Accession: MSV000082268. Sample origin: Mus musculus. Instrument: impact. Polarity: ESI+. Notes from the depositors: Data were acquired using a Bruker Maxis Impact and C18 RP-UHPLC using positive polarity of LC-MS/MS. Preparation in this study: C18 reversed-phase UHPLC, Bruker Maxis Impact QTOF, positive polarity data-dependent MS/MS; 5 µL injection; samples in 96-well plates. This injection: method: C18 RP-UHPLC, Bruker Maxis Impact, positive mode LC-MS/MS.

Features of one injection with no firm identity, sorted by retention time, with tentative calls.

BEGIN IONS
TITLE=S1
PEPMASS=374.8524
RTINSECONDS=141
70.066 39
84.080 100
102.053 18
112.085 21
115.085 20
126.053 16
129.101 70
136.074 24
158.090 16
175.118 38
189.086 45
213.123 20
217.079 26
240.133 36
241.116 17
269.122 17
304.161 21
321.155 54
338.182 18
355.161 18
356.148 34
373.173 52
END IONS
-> Fragments with one fitting formula: 115.085 C5H11N2O+, 102.053 C4H8NO2+, 84.080 C5H10N+, 70.066 C4H8N+. Often a marker: 84.080 (lysine or pipecolate immonium), 70.066 (proline immonium); isomers are possible. Formula: undetermined. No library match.

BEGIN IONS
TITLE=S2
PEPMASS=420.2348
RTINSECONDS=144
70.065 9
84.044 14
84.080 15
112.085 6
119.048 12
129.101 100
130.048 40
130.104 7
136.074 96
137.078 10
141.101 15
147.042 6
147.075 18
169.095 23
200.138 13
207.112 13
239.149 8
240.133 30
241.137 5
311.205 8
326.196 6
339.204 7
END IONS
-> Fragments with one fitting formula: 84.080 C5H10N+, 84.044 C4H6NO+, 70.065 C4H8N+. Often a marker: 84.080 (lysine or pipecolate immonium); isomers are possible. Formula: undetermined. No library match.

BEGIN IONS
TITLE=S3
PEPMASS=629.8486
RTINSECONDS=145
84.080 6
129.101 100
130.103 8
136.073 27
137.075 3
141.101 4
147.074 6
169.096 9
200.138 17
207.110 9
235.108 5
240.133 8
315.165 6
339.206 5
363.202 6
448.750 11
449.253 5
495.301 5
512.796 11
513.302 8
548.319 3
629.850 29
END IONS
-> Fragments with one fitting formula: 147.074 C5H11N2O3+, 84.080 C5H10N+. Formula: undetermined. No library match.

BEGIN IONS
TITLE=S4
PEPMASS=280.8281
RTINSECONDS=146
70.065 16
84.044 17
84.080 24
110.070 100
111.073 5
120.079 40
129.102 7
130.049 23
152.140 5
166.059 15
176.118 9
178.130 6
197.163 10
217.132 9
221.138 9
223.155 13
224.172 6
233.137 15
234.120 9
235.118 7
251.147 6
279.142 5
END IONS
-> Fragments with one fitting formula: 70.065 C4H8N+. Often a marker: 70.065 (proline immonium); isomers are possible. Formula: undetermined. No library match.

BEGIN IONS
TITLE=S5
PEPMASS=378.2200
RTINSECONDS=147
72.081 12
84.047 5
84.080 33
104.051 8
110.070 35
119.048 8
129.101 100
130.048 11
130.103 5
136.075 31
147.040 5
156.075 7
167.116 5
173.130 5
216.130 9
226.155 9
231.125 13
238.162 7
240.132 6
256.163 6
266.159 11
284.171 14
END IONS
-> Ion formula probably C16H32N3O7+. Another ion of the same compound would help confirm this.
Assigned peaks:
  m/z 72.081 C4H10N+
  m/z 84.080 C5H10N+
  m/z 110.070 C5H8N3+
  m/z 119.048 C8H7O+
  m/z 130.048 C5H8NO3+
  m/z 156.075 C6H10N3O2+
  m/z 167.116 C9H15N2O+
  m/z 173.130 C13H17+
  m/z 238.162 C10H24NO5+
  m/z 256.163 C12H22N3O3+
  m/z 266.159 C11H24NO6+

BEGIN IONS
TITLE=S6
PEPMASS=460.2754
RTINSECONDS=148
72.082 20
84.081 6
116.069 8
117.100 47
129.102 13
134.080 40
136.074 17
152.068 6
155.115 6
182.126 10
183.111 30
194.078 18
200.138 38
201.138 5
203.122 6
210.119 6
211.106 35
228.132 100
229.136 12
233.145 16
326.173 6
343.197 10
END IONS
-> Ion formula probably C20H38N5O7+. This scan alone may not settle the call.
Assigned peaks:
  m/z 84.081 C5H10N+
  m/z 116.069 C5H10NO2+
  m/z 117.100 C5H13N2O+
  m/z 134.080 C5H12NO3+
  m/z 182.126 C9H16N3O+
  m/z 183.111 C9H15N2O2+
  m/z 200.138 C9H18N3O2+
  m/z 211.106 C10H15N2O3+
  m/z 228.132 C10H18N3O3+

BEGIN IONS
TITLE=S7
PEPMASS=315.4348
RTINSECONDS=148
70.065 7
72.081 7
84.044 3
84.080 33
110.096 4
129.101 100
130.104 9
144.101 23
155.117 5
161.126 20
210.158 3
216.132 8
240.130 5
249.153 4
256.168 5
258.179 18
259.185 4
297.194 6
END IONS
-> Fragments with one fitting formula: 84.080 C5H10N+, 72.081 C4H10N+, 70.065 C4H8N+. Often a marker: 84.080 (lysine or pipecolate immonium); isomers are possible. Formula: undetermined. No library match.

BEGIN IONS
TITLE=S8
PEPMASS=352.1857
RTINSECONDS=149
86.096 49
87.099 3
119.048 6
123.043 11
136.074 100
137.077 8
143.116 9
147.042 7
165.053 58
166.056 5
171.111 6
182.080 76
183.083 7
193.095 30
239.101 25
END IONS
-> Tentatively Leu-Gly-Tyr, CC(C)CC(N)C(=O)NCC(=O)NC(Cc1ccc(O)cc1)C(=O)O or a related isomer (C17H25N3O5, [M+H]+).
Assigned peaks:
  m/z 86.096 C5H12N+
  m/z 119.048 C8H7O+
  m/z 123.043 C7H7O2+
  m/z 143.116 C7H15N2O+
  m/z 147.042 C9H7O2+
  m/z 165.053 C9H9O3+
  m/z 171.111 C8H15N2O2+
  m/z 182.080 C9H12NO3+
  m/z 193.095 C10H13N2O2+
  m/z 239.101 C11H15N2O4+
Ranked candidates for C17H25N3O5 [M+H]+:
  Leu-Gly-Tyr, CC(C)CC(N)C(=O)NCC(=O)NC(Cc1ccc(O)cc1)C(=O)O: 51%
  Ile-Gly-Tyr, CCC(C)C(N)C(=O)NCC(=O)NC(Cc1ccc(O)cc1)C(=O)O: 7%
  Gly-Leu-Tyr, CC(C)CC(NC(=O)CN)C(=O)NC(Cc1ccc(O)cc1)C(=O)O: 4%
  not listed: 38%

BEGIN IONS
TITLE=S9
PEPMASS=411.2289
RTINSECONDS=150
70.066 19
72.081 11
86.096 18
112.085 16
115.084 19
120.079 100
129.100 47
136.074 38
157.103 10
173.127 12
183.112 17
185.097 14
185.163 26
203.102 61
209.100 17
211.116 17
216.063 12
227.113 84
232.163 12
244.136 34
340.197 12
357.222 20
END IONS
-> Fragments with one fitting formula: 86.096 C5H12N+, 72.081 C4H10N+, 70.066 C4H8N+. Often a marker: 86.096 (leucine or isoleucine immonium), 70.066 (proline immonium); isomers are possible. Formula: undetermined. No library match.

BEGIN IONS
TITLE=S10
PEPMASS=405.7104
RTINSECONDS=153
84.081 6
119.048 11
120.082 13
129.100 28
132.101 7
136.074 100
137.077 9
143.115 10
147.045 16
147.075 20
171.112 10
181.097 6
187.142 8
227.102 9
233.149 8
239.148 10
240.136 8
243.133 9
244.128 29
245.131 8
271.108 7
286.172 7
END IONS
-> Fragments with one fitting formula: 84.081 C5H10N+. Formula: undetermined. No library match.

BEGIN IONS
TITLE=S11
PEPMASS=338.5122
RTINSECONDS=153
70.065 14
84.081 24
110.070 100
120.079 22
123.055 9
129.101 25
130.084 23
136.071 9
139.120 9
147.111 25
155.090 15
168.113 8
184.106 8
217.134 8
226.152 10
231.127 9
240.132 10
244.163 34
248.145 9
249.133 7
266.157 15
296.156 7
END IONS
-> Fragments with one fitting formula: 84.081 C5H10N+, 70.065 C4H8N+. Often a marker: 84.081 (lysine or pipecolate immonium); isomers are possible. Formula: undetermined. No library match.

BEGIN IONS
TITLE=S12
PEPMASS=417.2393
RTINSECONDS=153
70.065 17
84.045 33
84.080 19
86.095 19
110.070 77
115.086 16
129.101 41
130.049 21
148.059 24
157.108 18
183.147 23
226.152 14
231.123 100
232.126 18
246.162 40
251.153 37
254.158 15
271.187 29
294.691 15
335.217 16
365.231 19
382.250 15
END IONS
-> Fragments with one fitting formula: 115.086 C5H11N2O+, 86.095 C5H12N+, 84.080 C5H10N+, 84.045 C4H6NO+, 70.065 C4H8N+. Often a marker: 86.095 (leucine or isoleucine immonium), 84.080 (lysine or pipecolate immonium), 84.045 (glutamate or glutamine fragment); isomers are possible. Formula: undetermined. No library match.

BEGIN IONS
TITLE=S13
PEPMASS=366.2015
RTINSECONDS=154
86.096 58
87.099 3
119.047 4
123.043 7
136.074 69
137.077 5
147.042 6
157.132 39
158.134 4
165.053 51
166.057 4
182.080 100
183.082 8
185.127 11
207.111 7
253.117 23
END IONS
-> Ion C18H28N3O5+, likely [M+H]+ of C18H27N3O5; structure open. Likely class: Polypeptides.
Assigned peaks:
  m/z 86.096 C5H12N+
  m/z 123.043 C7H7O2+
  m/z 147.042 C9H7O2+
  m/z 157.132 C8H17N2O+
  m/z 165.053 C9H9O3+
  m/z 182.080 C9H12NO3+
  m/z 185.127 C9H17N2O2+
  m/z 207.111 C11H15N2O2+
  m/z 253.117 C12H17N2O4+
Ranked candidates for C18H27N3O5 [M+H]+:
  Ile-Ala-Tyr, CCC(C)C(N)C(=O)NC(C)C(=O)NC(Cc1ccc(O)cc1)C(=O)O: 7%
  Leu-Ala-Tyr, CC(C)CC(N)C(=O)NC(C)C(=O)NC(Cc1ccc(O)cc1)C(=O)O: 6%
  not listed: 87%

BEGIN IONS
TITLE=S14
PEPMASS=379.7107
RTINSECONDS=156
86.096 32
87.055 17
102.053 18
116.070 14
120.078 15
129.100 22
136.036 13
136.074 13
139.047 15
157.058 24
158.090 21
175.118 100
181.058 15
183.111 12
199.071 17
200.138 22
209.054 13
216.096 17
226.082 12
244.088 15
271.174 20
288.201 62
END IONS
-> Fragments with one fitting formula: 116.070 C5H10NO2+, 102.053 C4H8NO2+, 87.055 C3H7N2O+, 86.096 C5H12N+. Often a marker: 86.096 (leucine or isoleucine immonium); isomers are possible. Formula: undetermined. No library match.

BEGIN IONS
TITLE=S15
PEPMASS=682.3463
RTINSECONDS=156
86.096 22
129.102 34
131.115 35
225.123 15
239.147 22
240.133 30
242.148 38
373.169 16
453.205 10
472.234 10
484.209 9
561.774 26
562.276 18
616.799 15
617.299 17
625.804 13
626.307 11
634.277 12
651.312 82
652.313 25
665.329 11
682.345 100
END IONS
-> Fragments with one fitting formula: 86.096 C5H12N+. Often a marker: 86.096 (leucine or isoleucine immonium); isomers are possible. Formula: undetermined. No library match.

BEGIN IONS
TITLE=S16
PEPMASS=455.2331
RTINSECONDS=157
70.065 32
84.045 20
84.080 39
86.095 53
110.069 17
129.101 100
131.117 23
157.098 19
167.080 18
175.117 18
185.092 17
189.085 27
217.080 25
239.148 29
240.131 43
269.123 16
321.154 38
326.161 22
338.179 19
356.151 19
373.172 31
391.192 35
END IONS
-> Fragments with one fitting formula: 86.095 C5H12N+, 84.080 C5H10N+, 84.045 C4H6NO+, 70.065 C4H8N+. Often a marker: 86.095 (leucine or isoleucine immonium), 84.080 (lysine or pipecolate immonium), 84.045 (glutamate or glutamine fragment); isomers are possible. Formula: undetermined. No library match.

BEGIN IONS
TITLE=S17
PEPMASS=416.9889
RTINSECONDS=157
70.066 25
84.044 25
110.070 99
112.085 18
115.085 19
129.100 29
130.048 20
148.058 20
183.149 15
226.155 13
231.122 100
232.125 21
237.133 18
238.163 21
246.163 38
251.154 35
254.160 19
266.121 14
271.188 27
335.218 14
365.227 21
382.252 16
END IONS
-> Fragments with one fitting formula: 115.085 C5H11N2O+, 84.044 C4H6NO+. Often a marker: 84.044 (glutamate or glutamine fragment); isomers are possible. Formula: undetermined. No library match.

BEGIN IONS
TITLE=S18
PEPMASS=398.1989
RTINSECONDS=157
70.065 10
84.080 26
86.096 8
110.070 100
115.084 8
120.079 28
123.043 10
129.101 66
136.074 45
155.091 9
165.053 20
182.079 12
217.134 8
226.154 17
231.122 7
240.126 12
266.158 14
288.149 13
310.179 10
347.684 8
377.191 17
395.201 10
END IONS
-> Losses from the precursor: C5H8O4 to 266.158. Fragments with one fitting formula: 86.096 C5H12N+, 84.080 C5H10N+, 70.065 C4H8N+. Often a marker: 84.080 (lysine or pipecolate immonium); isomers are possible. Formula: undetermined. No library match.

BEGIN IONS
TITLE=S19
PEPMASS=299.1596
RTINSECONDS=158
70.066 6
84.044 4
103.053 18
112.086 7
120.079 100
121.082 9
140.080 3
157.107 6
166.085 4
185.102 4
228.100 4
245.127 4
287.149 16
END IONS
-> Fragments with one fitting formula: 120.079 C8H10N+, 103.053 C8H7+, 70.066 C4H8N+. Often a marker: 120.079 (phenylalanine immonium); isomers are possible. Formula: undetermined. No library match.

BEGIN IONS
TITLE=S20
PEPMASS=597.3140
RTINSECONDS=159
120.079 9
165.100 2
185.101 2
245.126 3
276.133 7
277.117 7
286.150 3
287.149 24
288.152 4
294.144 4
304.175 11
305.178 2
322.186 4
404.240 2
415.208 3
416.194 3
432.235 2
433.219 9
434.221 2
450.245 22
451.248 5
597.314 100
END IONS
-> Fragments with one fitting formula: 120.079 C8H10N+. Often a marker: 120.079 (phenylalanine immonium); isomers are possible. Formula candidates: C33H45N2O8+ (score 0.19, explains 100%). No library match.

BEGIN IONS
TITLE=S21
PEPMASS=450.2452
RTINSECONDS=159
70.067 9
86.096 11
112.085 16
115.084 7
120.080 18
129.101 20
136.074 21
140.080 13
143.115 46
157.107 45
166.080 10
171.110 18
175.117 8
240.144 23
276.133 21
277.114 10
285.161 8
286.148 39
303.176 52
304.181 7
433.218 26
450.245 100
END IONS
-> [M+H]+ of C20H31N7O5; probably Arg-Gln-Phe, NC(=O)CCC(NC(=O)C(N)CCCN=C(N)N)C(=O)NC(Cc1ccccc1)C(=O)O or a near isomer. Likely class: Polypeptides.
Assigned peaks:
  m/z 86.096 C5H12N+
  m/z 112.085 C5H10N3+
  m/z 120.080 C8H10N+
  m/z 140.080 C6H10N3O+
  m/z 157.107 C6H13N4O+
  m/z 175.117 C6H15N4O2+
  m/z 240.144 C10H18N5O2+
  m/z 286.148 C11H20N5O4+
  m/z 433.218 C20H29N6O5+ loss of NH3
  m/z 450.245 C20H32N7O5+ (precursor)
Ranked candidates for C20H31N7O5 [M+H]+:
  Arg-Gln-Phe, NC(=O)CCC(NC(=O)C(N)CCCN=C(N)N)C(=O)NC(Cc1ccccc1)C(=O)O: 71%
  not listed: 29%

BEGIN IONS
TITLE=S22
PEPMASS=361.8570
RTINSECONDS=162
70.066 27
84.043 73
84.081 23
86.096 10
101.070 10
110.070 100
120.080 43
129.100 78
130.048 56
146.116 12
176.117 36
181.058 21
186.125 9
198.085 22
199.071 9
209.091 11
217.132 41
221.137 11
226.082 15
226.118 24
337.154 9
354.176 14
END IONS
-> Fragments with one fitting formula: 120.080 C8H10N+, 101.070 C4H9N2O+, 86.096 C5H12N+, 84.043 C4H6NO+, 70.066 C4H8N+. Often a marker: 120.080 (phenylalanine immonium), 84.043 (glutamate or glutamine fragment), 70.066 (proline immonium); isomers are possible. Formula: undetermined. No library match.
